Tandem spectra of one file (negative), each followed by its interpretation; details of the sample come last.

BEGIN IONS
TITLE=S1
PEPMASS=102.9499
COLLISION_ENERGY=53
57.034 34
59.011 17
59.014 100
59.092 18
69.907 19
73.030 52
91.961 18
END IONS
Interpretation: Formula: undetermined. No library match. The spectrum may be mixed. Eluted at 17.7 min.

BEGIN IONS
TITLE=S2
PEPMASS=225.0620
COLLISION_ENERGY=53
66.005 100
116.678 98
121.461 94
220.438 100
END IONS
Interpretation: Tentative composition C8H9N4O4-. This ion alone may not settle the call. Much of the strong signal is not assigned to this ion. Eluted at 17.7 min.

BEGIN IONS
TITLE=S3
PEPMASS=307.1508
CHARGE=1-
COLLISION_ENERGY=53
145.099 100 C6H13N2O2-
154.014 21 C6H4NO4-
195.867 18
195.886 17
199.116 15
END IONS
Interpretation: Ion C12H23N2O7-, likely [M-H]- of C12H24N2O7; structure open. This scan alone may not settle the call. Eluted at 17.7 min.
Ranked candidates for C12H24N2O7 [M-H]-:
- fructosyl-lysine, NC(CCCCNCC(=O)C(O)C(O)C(O)CO)C(=O)O (0.44)
- NCCCCC(NC1OC(CO)C(O)C(O)C1O)C(=O)O (0.07)
- NCCCCC(NCC1(O)OCC(O)C(O)C1O)C(=O)O (0.07)
- e-Fructoselysine, NC(CCCCNCC1(O)OC(CO)C(O)C1O)C(=O)O (0.04)
- other (0.38)

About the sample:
Species: Rattus norvegicus
Mass spectrometer: Thermo Q Exactive Orbitrap
Treatment: fluoxetine
Health: control (group housed)
Material: serum
Dose: 15 mg/kg/day
Time: 3 weeks treatment
Sample: group: Control
Dataset: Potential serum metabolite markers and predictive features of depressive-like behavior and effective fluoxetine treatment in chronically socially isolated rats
